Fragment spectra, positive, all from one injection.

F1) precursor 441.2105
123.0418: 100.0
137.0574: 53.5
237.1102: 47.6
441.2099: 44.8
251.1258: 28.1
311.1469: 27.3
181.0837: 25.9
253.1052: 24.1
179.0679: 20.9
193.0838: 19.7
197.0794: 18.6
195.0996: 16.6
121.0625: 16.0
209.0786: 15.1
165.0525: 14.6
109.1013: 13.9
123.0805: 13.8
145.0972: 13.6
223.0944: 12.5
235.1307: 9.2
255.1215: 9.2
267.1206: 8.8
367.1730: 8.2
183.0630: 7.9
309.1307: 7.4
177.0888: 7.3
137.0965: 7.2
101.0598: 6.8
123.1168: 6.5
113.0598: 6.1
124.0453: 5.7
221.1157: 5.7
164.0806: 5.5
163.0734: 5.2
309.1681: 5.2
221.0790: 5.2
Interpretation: Likely formula C20H34O9 ([M+Na]+, ion C20H34NaO9+). Confidence 0.85. Observed at 8.4 min.
Peaks:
- 101.0598 C5H9O2+
- 109.1013 C8H13+
- 113.0598 C6H9O2+
- 121.0625 C6H10NaO+
- 123.0418 C5H8NaO2+
- 123.1168 C9H15+
- 137.0574 C6H10NaO2+
- 137.0965 C9H13O+
- 163.0734 C8H12NaO2+
- 165.0525 C7H10NaO3+
- 177.0888 C9H14NaO2+
- 179.0679 C8H12NaO3+
- 181.0837 C8H14NaO3+
- 183.0630 C7H12NaO4+
- 193.0838 C9H14NaO3+
- 195.0996 C9H16NaO3+
- 197.0794 C8H14NaO4+
- 209.0786 C9H14NaO4+
- 221.0790 C10H14NaO4+
- 221.1157 C11H18NaO3+
- 223.0944 C10H16NaO4+
- 235.1307 C12H20NaO3+
- 237.1102 C11H18NaO4+
- 251.1258 C12H20NaO4+
- 253.1052 C11H18NaO5+
- 255.1215 C11H20NaO5+
- 267.1206 C12H20NaO5+
- 309.1307 C14H22NaO6+
- 309.1681 C15H26NaO5+
- 311.1469 C14H24NaO6+
- 367.1730 C17H28NaO7+ loss of C3H6O2
- 441.2099 C20H34NaO9+ precursor

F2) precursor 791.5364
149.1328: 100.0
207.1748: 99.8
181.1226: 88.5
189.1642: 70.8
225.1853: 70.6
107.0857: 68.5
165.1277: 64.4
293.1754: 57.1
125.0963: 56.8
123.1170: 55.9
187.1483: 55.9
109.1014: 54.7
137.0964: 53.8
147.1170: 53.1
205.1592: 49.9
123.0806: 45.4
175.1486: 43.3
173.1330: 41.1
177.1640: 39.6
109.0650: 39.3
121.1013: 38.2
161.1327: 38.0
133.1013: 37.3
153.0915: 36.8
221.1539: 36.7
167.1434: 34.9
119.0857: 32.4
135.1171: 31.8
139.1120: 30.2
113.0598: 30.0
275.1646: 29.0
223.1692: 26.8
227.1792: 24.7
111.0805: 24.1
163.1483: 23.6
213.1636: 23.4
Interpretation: Low-mass fragments fit 173.1330 C13H17+, 167.1434 C11H19O+, 165.1277 C11H17O+, 163.1483 C12H19+, 161.1327 C12H17+, 153.0915 C9H13O2+, 149.1328 C11H17+, 147.1170 C11H15+, 139.1120 C9H15O+, 137.0964 C9H13O+, 135.1171 C10H15+, 133.1013 C10H13+, 125.0963 C8H13O+, 123.1170 C9H15+, 121.1013 C9H13+, 119.0857 C9H11+, 113.0598 C6H9O2+, 111.0805 C7H11O+, 109.1014 C8H13+, 109.0650 C7H9O+, 107.0857 C8H11+. No confident formula. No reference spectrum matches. Observed at 8.6 min.

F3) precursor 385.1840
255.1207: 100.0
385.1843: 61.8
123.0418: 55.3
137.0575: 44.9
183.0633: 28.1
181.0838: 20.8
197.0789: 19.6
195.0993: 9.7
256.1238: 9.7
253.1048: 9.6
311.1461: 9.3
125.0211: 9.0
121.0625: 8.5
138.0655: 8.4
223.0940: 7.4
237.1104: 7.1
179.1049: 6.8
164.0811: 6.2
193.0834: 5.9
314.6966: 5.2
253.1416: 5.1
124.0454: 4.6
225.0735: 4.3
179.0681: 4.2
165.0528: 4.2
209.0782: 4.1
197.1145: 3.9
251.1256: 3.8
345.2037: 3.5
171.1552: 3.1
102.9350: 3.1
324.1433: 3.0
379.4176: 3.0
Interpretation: Ion formula probably C17H30NaO8+. Confidence 0.60. Observed at 9.8 min.
Peaks:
- 121.0625 C6H10NaO+
- 123.0418 C5H8NaO2+
- 125.0211 C4H6NaO3+
- 137.0575 C6H10NaO2+
- 165.0528 C7H10NaO3+
- 179.0681 C8H12NaO3+
- 179.1049 C9H16NaO2+
- 181.0838 C8H14NaO3+
- 183.0633 C7H12NaO4+
- 193.0834 C9H14NaO3+
- 195.0993 C9H16NaO3+
- 197.0789 C8H14NaO4+
- 209.0782 C9H14NaO4+
- 223.0940 C10H16NaO4+
- 225.0735 C9H14NaO5+
- 237.1104 C11H18NaO4+
- 253.1048 C11H18NaO5+
- 253.1416 C12H22NaO4+
- 255.1207 C11H20NaO5+
- 311.1461 C14H24NaO6+ loss of C3H6O2
- 385.1843 C17H30NaO8+ precursor

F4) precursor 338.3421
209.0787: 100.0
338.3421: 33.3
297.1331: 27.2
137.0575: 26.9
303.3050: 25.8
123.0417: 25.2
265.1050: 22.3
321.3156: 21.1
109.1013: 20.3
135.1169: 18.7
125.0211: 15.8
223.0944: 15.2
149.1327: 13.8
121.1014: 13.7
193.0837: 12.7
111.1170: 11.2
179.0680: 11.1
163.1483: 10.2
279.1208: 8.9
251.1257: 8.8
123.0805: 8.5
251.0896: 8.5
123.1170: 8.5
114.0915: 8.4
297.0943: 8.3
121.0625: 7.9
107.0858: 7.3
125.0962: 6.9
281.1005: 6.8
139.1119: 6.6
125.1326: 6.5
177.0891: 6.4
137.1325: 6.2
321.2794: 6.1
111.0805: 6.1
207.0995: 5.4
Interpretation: Ion formula probably C22H44NO+. Much of the strong signal is not assigned to this ion. Observed at 8.2 min.

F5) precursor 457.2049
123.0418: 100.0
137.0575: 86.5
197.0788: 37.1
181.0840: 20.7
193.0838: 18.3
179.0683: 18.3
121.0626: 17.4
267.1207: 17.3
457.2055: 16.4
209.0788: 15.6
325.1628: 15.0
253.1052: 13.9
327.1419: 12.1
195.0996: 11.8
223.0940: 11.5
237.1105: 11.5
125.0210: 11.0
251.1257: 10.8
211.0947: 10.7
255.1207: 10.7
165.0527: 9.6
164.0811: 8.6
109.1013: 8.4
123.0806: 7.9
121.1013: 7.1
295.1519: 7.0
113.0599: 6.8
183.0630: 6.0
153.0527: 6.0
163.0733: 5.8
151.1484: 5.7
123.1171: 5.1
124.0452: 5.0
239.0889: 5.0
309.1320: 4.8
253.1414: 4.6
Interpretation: Likely formula C20H34O10 ([M+Na]+, ion C20H34NaO10+). Confidence 0.85. Observed at 8.4 min.
Peaks:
- 109.1013 C8H13+
- 113.0599 C6H9O2+
- 121.0626 C6H10NaO+
- 121.1013 C9H13+
- 123.0418 C5H8NaO2+
- 123.1171 C9H15+
- 125.0210 C4H6NaO3+
- 137.0575 C6H10NaO2+
- 151.1484 C11H19+
- 153.0527 C6H10NaO3+
- 163.0733 C8H12NaO2+
- 165.0527 C7H10NaO3+
- 179.0683 C8H12NaO3+
- 181.0840 C8H14NaO3+
- 183.0630 C7H12NaO4+
- 193.0838 C9H14NaO3+
- 195.0996 C9H16NaO3+
- 197.0788 C8H14NaO4+
- 209.0788 C9H14NaO4+
- 211.0947 C9H16NaO4+
- 223.0940 C10H16NaO4+
- 237.1105 C11H18NaO4+
- 239.0889 C10H16NaO5+
- 251.1257 C12H20NaO4+
- 253.1052 C11H18NaO5+
- 253.1414 C12H22NaO4+
- 255.1207 C11H20NaO5+
- 267.1207 C12H20NaO5+
- 295.1519 C14H24NaO5+
- 309.1320 C14H22NaO6+
- 325.1628 C15H26NaO6+
- 327.1419 C14H24NaO7+
- 457.2055 C20H34NaO10+ precursor

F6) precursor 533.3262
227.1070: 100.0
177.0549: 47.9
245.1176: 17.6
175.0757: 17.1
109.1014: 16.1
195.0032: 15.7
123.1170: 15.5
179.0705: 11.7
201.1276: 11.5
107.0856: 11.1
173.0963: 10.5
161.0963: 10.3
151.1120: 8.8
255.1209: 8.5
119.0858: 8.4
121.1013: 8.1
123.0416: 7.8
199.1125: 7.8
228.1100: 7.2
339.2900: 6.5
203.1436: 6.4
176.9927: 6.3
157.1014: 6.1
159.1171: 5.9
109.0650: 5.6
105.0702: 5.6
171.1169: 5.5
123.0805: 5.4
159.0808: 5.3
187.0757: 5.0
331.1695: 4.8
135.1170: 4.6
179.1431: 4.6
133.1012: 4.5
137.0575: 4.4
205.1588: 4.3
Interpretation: Ion formula probably C34H45O5+. Confidence 0.56. Observed at 8.0 min.
Peaks:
- 105.0702 C8H9+
- 107.0856 C8H11+
- 109.0650 C7H9O+
- 109.1014 C8H13+
- 119.0858 C9H11+
- 121.1013 C9H13+
- 123.1170 C9H15+
- 133.1012 C10H13+
- 135.1170 C10H15+
- 151.1120 C10H15O+
- 157.1014 C12H13+
- 159.0808 C11H11O+
- 159.1171 C12H15+
- 161.0963 C11H13O+
- 171.1169 C13H15+
- 173.0963 C12H13O+
- 175.0757 C11H11O2+
- 177.0549 C10H9O3+
- 179.0705 C10H11O3+
- 179.1431 C12H19O+
- 187.0757 C12H11O2+
- 199.1125 C14H15O+
- 201.1276 C14H17O+
- 203.1436 C14H19O+
- 205.1588 C14H21O+
- 227.1070 C15H15O2+
- 245.1176 C15H17O3+
- 331.1695 C23H23O2+

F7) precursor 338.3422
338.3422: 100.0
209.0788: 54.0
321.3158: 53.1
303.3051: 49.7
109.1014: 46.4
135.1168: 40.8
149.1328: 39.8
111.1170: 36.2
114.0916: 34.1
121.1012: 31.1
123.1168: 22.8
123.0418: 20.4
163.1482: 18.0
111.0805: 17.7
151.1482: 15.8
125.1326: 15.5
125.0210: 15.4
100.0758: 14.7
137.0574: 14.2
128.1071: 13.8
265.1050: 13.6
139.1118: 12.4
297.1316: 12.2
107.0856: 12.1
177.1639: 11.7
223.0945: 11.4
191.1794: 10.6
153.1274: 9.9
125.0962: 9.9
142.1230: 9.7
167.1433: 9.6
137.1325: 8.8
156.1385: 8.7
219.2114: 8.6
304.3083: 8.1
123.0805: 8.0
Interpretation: Tentatively the lipid FA 22:1 amide (C22H43NO, [M+H]+). Confidence 0.59. Observed at 8.4 min.
Peaks:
- 100.0758 C5H10NO+
- 107.0856 C8H11+
- 109.1014 C8H13+
- 111.0805 C7H11O+
- 111.1170 C8H15+
- 114.0916 C6H12NO+
- 121.1012 C9H13+
- 123.1168 C9H15+
- 125.0962 C8H13O+
- 125.1326 C9H17+
- 128.1071 C7H14NO+
- 135.1168 C10H15+
- 137.1325 C10H17+
- 139.1118 C9H15O+
- 142.1230 C8H16NO+
- 149.1328 C11H17+
- 151.1482 C11H19+
- 153.1274 C10H17O+
- 156.1385 C9H18NO+
- 163.1482 C12H19+
- 167.1433 C11H19O+
- 177.1639 C13H21+
- 303.3051 C22H39+ loss of H2O + NH3
- 321.3158 C22H41O+ loss of NH3
- 338.3422 C22H44NO+ precursor

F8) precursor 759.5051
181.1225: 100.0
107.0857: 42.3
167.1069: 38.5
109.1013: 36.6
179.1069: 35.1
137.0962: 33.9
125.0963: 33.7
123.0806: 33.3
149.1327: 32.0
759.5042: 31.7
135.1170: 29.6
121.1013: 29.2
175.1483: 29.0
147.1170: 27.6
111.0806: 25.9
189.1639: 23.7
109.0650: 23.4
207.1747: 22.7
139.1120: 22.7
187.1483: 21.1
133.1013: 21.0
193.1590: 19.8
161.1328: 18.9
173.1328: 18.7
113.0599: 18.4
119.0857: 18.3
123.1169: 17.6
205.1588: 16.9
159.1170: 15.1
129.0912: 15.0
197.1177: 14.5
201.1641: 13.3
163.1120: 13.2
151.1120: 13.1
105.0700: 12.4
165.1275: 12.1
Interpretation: Ion formula probably C44H71O10+. Confidence 0.87. Observed at 8.0 min.
Peaks:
- 105.0700 C8H9+
- 107.0857 C8H11+
- 109.0650 C7H9O+
- 109.1013 C8H13+
- 111.0806 C7H11O+
- 113.0599 C6H9O2+
- 119.0857 C9H11+
- 121.1013 C9H13+
- 123.1169 C9H15+
- 125.0963 C8H13O+
- 129.0912 C7H13O2+
- 133.1013 C10H13+
- 135.1170 C10H15+
- 137.0962 C9H13O+
- 139.1120 C9H15O+
- 147.1170 C11H15+
- 149.1327 C11H17+
- 151.1120 C10H15O+
- 159.1170 C12H15+
- 161.1328 C12H17+
- 163.1120 C11H15O+
- 165.1275 C11H17O+
- 167.1069 C10H15O2+
- 173.1328 C13H17+
- 175.1483 C13H19+
- 179.1069 C11H15O2+
- 181.1225 C11H17O2+
- 187.1483 C14H19+
- 189.1639 C14H21+
- 193.1590 C13H21O+
- 197.1177 C11H17O3+
- 201.1641 C15H21+
- 205.1588 C14H21O+
- 207.1747 C14H23O+
- 759.5042 C44H71O10+ precursor

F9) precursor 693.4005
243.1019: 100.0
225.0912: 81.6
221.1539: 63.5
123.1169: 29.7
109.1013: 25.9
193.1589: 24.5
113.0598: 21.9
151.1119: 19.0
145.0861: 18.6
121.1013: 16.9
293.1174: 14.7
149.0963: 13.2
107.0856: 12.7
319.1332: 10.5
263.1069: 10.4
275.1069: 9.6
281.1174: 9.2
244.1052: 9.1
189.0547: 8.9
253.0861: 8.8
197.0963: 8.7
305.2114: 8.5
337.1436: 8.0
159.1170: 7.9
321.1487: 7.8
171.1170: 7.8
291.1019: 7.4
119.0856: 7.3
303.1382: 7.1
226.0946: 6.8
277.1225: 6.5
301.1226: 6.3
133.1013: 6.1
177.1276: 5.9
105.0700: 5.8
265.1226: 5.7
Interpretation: Ranked ion formulas (unconfirmed): C41H57O9+ 0.74. The first would be C41H56O9 as [M+H]+. Assuming C41H57O9+: assigned ions: 337.1436 C21H21O4+, 321.1487 C21H21O3+, 319.1332 C21H19O3+, 305.2114 C19H29O3+, 303.1382 C21H19O2+, 301.1226 C21H17O2+, 293.1174 C19H17O3+, 291.1019 C19H15O3+, 281.1174 C18H17O3+, 277.1225 C19H17O2+, 275.1069 C19H15O2+, 265.1226 C18H17O2+, 263.1069 C18H15O2+, 253.0861 C16H13O3+, 243.1019 C15H15O3+, 225.0912 C15H13O2+, 221.1539 C14H21O2+, 197.0963 C14H13O+, 193.1589 C13H21O+, 189.0547 C11H9O3+, 177.1276 C12H17O+, 171.1170 C13H15+, 159.1170 C12H15+, 151.1119 C10H15O+, 149.0963 C10H13O+, 145.0861 C7H13O3+, 133.1013 C10H13+, 123.1169 C9H15+, 121.1013 C9H13+, 119.0856 C9H11+, 113.0598 C6H9O2+, 109.1013 C8H13+, 107.0856 C8H11+, 105.0700 C8H9+. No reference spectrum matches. Observed at 8.3 min.

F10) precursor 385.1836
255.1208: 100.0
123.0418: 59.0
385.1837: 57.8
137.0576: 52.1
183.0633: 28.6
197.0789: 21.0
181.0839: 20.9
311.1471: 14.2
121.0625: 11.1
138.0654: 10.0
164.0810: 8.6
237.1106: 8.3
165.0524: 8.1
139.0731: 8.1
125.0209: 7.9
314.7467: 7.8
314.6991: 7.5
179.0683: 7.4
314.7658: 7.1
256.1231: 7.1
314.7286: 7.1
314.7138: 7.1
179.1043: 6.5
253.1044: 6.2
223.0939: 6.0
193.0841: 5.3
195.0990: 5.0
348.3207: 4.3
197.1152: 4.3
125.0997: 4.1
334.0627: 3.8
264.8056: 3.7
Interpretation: Ion formula probably C17H30NaO8+. Confidence 0.60. Observed at 10.0 min.
Peaks:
- 121.0625 C6H10NaO+
- 123.0418 C5H8NaO2+
- 125.0209 C4H6NaO3+
- 137.0576 C6H10NaO2+
- 139.0731 C6H12NaO2+
- 165.0524 C7H10NaO3+
- 179.0683 C8H12NaO3+
- 179.1043 C9H16NaO2+
- 181.0839 C8H14NaO3+
- 183.0633 C7H12NaO4+
- 193.0841 C9H14NaO3+
- 195.0990 C9H16NaO3+
- 197.0789 C8H14NaO4+
- 197.1152 C9H18NaO3+
- 223.0939 C10H16NaO4+
- 237.1106 C11H18NaO4+
- 253.1044 C11H18NaO5+
- 255.1208 C11H20NaO5+
- 311.1471 C14H24NaO6+ loss of C3H6O2
- 385.1837 C17H30NaO8+ precursor

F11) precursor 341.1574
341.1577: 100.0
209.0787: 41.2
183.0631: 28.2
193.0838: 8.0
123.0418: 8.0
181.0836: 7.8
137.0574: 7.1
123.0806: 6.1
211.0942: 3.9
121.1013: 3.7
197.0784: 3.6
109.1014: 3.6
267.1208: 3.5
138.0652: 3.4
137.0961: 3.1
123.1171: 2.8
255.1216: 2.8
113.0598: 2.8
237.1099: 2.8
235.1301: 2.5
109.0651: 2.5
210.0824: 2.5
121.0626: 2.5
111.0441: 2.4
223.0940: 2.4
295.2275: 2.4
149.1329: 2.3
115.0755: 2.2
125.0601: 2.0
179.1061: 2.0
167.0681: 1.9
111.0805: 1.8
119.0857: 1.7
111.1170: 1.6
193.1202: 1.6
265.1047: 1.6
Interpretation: Likely formula C15H26O7 ([M+Na]+, ion C15H26NaO7+). A better scan would help confirm this. Confidence 0.71. Observed at 8.5 min.
Peaks:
- 109.0651 C7H9O+
- 109.1014 C8H13+
- 111.0441 C6H7O2+
- 111.0805 C7H11O+
- 113.0598 C6H9O2+
- 115.0755 C6H11O2+
- 119.0857 C9H11+
- 121.0626 C6H10NaO+
- 121.1013 C9H13+
- 123.0418 C5H8NaO2+
- 123.1171 C9H15+
- 125.0601 C7H9O2+
- 137.0574 C6H10NaO2+
- 137.0961 C9H13O+
- 149.1329 C11H17+
- 167.0681 C7H12NaO3+
- 179.1061 C11H15O2+
- 181.0836 C8H14NaO3+
- 183.0631 C7H12NaO4+
- 193.0838 C9H14NaO3+
- 197.0784 C8H14NaO4+
- 209.0787 C9H14NaO4+
- 211.0942 C9H16NaO4+
- 223.0940 C10H16NaO4+
- 235.1301 C12H20NaO3+
- 237.1099 C11H18NaO4+
- 255.1216 C11H20NaO5+ loss of C4H6O2
- 267.1208 C12H20NaO5+ loss of C3H6O2
- 341.1577 C15H26NaO7+ precursor

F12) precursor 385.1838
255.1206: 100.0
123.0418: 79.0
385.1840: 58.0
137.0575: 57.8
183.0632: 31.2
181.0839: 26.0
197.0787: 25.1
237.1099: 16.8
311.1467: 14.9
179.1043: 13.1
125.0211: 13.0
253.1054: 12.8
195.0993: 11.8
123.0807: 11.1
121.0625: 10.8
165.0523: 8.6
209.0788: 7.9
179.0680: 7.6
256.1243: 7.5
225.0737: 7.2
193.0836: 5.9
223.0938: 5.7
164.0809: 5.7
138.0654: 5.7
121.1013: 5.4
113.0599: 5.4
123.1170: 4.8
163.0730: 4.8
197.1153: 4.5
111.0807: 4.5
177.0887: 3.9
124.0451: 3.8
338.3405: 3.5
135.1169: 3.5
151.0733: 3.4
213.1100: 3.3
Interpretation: Ion formula probably C17H30NaO8+. Confidence 0.60. Observed at 8.4 min.
Peaks:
- 111.0807 C7H11O+
- 113.0599 C6H9O2+
- 121.0625 C6H10NaO+
- 121.1013 C9H13+
- 123.0418 C5H8NaO2+
- 123.1170 C9H15+
- 125.0211 C4H6NaO3+
- 137.0575 C6H10NaO2+
- 163.0730 C8H12NaO2+
- 165.0523 C7H10NaO3+
- 179.0680 C8H12NaO3+
- 179.1043 C9H16NaO2+
- 181.0839 C8H14NaO3+
- 183.0632 C7H12NaO4+
- 193.0836 C9H14NaO3+
- 195.0993 C9H16NaO3+
- 197.0787 C8H14NaO4+
- 197.1153 C9H18NaO3+
- 209.0788 C9H14NaO4+
- 223.0938 C10H16NaO4+
- 225.0737 C9H14NaO5+
- 237.1099 C11H18NaO4+
- 253.1054 C11H18NaO5+
- 255.1206 C11H20NaO5+
- 311.1467 C14H24NaO6+ loss of C3H6O2
- 385.1840 C17H30NaO8+ precursor

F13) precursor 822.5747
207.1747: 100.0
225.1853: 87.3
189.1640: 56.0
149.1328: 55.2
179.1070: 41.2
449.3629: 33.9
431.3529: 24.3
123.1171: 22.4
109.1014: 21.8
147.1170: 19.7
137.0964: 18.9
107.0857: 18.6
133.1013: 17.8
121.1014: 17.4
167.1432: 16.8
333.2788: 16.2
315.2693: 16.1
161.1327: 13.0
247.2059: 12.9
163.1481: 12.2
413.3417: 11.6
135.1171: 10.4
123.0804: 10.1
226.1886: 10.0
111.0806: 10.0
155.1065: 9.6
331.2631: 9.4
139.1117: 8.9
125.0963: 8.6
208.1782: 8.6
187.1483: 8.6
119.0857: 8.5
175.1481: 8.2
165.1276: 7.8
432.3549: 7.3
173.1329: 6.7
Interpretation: Likely formula C46H76O11 ([M+NH4]+, ion C46H80NO11+). Class: Macrolides and analogues. Confidence 0.75. Observed at 8.4 min.
Structure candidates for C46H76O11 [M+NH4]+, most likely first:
- Oligomycin F, CCC(O)CC1OC2(CCC1C)OC1CCC(CC)C=CC=CCC(C)C(O)C(C)(O)C(=O)C(C)C(O)C(C)C(=O)C(C)C(O)C(C)C=CC(=O)OC(C1C)C2C (15%)
- 44-Homooligomycin A, CCC1C=CC=CCC(C)C(O)C(C)(O)C(=O)C(C)C(O)C(C)C(=O)C(C)C(O)C(C)C=CC(=O)OC2C(C)C(CC1)OC1(CCC(C)C(CC(C)O)O1)C2CC (12%)
- CCC1C=CC=CCC(C)C(O)C(C)(O)C(=O)C(C)C(O)C(C)C(=O)C(C)C(O)C(C)C=CC(=O)OC2C(C)C(CC1)OC1(CCC(C)C(CC(C)(C)O)O1)C2C (10%)
- other (63%)
Peaks:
- 107.0857 C8H11+
- 109.1014 C8H13+
- 111.0806 C7H11O+
- 119.0857 C9H11+
- 121.1014 C9H13+
- 123.1171 C9H15+
- 125.0963 C8H13O+
- 133.1013 C10H13+
- 135.1171 C10H15+
- 137.0964 C9H13O+
- 139.1117 C9H15O+
- 147.1170 C11H15+
- 149.1328 C11H17+
- 155.1065 C9H15O2+
- 161.1327 C12H17+
- 163.1481 C12H19+
- 165.1276 C11H17O+
- 167.1432 C11H19O+
- 173.1329 C13H17+
- 175.1481 C13H19+
- 179.1070 C11H15O2+
- 187.1483 C14H19+
- 189.1640 C14H21+
- 207.1747 C14H23O+
- 225.1853 C14H25O2+
- 247.2059 C17H27O+
- 315.2693 C22H35O+
- 331.2631 C22H35O2+
- 333.2788 C22H37O2+
- 413.3417 C28H45O2+
- 431.3529 C28H47O3+
- 449.3629 C28H49O4+

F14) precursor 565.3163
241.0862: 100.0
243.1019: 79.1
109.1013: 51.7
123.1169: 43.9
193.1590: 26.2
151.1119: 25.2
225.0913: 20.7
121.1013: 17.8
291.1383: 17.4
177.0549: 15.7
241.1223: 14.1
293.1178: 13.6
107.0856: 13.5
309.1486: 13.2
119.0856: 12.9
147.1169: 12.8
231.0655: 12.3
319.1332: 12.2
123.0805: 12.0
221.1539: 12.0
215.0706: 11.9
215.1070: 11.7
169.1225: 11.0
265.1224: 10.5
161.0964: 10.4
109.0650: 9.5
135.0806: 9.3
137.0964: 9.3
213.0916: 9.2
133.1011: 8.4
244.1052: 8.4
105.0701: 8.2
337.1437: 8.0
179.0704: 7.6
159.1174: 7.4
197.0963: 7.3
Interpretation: Likely formula C34H44O7 ([M+H]+, ion C34H45O7+). Confidence 0.83. Observed at 8.2 min.
Peaks:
- 105.0701 C8H9+
- 107.0856 C8H11+
- 109.0650 C7H9O+
- 109.1013 C8H13+
- 119.0856 C9H11+
- 121.1013 C9H13+
- 123.1169 C9H15+
- 133.1011 C10H13+
- 135.0806 C9H11O+
- 137.0964 C9H13O+
- 147.1169 C11H15+
- 151.1119 C10H15O+
- 159.1174 C12H15+
- 161.0964 C11H13O+
- 169.1225 C10H17O2+
- 177.0549 C10H9O3+
- 179.0704 C10H11O3+
- 193.1590 C13H21O+
- 197.0963 C14H13O+
- 213.0916 C14H13O2+
- 215.0706 C13H11O3+
- 215.1070 C14H15O2+
- 221.1539 C14H21O2+
- 225.0913 C15H13O2+
- 231.0655 C13H11O4+
- 241.0862 C15H13O3+
- 241.1223 C16H17O2+
- 243.1019 C15H15O3+
- 265.1224 C18H17O2+
- 291.1383 C20H19O2+
- 293.1178 C19H17O3+
- 309.1486 C20H21O3+
- 319.1332 C21H19O3+
- 337.1437 C21H21O4+

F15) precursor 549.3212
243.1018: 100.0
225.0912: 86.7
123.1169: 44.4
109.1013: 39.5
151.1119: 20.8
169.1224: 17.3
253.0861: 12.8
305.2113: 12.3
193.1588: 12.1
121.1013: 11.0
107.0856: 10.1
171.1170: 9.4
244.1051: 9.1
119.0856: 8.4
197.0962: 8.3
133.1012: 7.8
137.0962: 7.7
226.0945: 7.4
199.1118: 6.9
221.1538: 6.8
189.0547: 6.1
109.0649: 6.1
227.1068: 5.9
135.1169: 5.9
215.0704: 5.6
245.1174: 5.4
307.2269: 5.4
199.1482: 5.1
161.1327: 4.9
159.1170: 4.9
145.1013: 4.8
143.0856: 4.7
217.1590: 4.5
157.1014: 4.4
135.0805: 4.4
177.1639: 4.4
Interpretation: Likely formula C34H44O6 ([M+H]+, ion C34H45O6+). Confidence 0.80. Observed at 8.0 min.
Peaks:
- 107.0856 C8H11+
- 109.0649 C7H9O+
- 109.1013 C8H13+
- 119.0856 C9H11+
- 121.1013 C9H13+
- 123.1169 C9H15+
- 133.1012 C10H13+
- 135.0805 C9H11O+
- 135.1169 C10H15+
- 137.0962 C9H13O+
- 143.0856 C11H11+
- 145.1013 C11H13+
- 151.1119 C10H15O+
- 157.1014 C12H13+
- 159.1170 C12H15+
- 161.1327 C12H17+
- 169.1224 C10H17O2+
- 171.1170 C13H15+
- 177.1639 C13H21+
- 189.0547 C11H9O3+
- 193.1588 C13H21O+
- 197.0962 C14H13O+
- 199.1118 C14H15O+
- 199.1482 C15H19+
- 215.0704 C13H11O3+
- 217.1590 C15H21O+
- 221.1538 C14H21O2+
- 225.0912 C15H13O2+
- 227.1068 C15H15O2+
- 243.1018 C15H15O3+
- 245.1174 C15H17O3+
- 253.0861 C16H13O3+
- 305.2113 C19H29O3+
- 307.2269 C19H31O3+

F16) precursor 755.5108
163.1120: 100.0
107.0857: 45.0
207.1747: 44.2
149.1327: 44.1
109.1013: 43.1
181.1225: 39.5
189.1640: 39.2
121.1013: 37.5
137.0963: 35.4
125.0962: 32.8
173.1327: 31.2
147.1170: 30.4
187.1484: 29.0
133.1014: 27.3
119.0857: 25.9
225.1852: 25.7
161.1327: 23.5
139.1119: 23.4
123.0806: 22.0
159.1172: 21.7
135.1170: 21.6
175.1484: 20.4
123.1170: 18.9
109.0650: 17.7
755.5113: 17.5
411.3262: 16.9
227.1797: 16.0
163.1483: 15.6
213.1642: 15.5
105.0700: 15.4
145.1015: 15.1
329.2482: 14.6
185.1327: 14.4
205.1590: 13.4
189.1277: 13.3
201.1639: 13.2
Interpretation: Likely formula C45H70O9 ([M+H]+, ion C45H71O9+). Confidence 0.78. Observed at 8.1 min.
Peaks:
- 105.0700 C8H9+
- 107.0857 C8H11+
- 109.0650 C7H9O+
- 109.1013 C8H13+
- 119.0857 C9H11+
- 121.1013 C9H13+
- 123.1170 C9H15+
- 125.0962 C8H13O+
- 133.1014 C10H13+
- 135.1170 C10H15+
- 137.0963 C9H13O+
- 139.1119 C9H15O+
- 145.1015 C11H13+
- 147.1170 C11H15+
- 149.1327 C11H17+
- 159.1172 C12H15+
- 161.1327 C12H17+
- 163.1120 C11H15O+
- 163.1483 C12H19+
- 173.1327 C13H17+
- 175.1484 C13H19+
- 181.1225 C11H17O2+
- 185.1327 C14H17+
- 187.1484 C14H19+
- 189.1277 C13H17O+
- 189.1640 C14H21+
- 201.1639 C15H21+
- 205.1590 C14H21O+
- 207.1747 C14H23O+
- 213.1642 C16H21+
- 225.1852 C14H25O2+
- 227.1797 C17H23+
- 329.2482 C22H33O2+
- 411.3262 C28H43O2+
- 755.5113 C45H71O9+ precursor

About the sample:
Source: Streptomyces sp.
Acquired on: Q Exactive
Study design: Culture extracts of about 100 Streptomyces strains grown on ISP-2 agar medium were profiled by untargeted LC-MS/MS to expand public MS/MS data on actinomycete natural products. The design is a survey of many strains, with no treatment comparison.
Extract: methanol
Medium: ISP-2 agar
Time: 14 days
Method: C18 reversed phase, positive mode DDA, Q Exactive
Material: culture extract
Study: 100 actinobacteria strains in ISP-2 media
